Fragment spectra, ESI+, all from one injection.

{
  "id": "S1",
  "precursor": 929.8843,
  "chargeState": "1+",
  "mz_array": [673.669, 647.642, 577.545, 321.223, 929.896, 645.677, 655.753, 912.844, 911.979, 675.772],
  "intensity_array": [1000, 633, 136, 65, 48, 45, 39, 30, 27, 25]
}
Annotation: Ion formula probably C61H117O5+. Eluted at 4460 s.

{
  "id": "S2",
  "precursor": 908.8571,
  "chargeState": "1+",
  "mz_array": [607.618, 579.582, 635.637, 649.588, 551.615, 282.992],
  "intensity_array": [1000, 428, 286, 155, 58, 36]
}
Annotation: Composition C57H114NO6+; not identified further. Eluted at 4464 s.

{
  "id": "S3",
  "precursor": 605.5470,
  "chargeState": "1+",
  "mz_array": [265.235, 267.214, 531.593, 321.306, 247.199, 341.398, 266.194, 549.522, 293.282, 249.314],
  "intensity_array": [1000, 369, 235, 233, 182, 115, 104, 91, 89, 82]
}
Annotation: Ion formula probably C39H73O4+. Eluted at 4453 s.

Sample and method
Organism: Homo sapiens
Instrument: LTQ Orbitrap Velos
Preparation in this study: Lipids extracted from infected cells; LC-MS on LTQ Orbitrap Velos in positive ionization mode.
Time: 36 h post-infection
Dose: MOI 5
Treatment: icSARS-CoV infection
Material: cells
Strain: 2B4
Method: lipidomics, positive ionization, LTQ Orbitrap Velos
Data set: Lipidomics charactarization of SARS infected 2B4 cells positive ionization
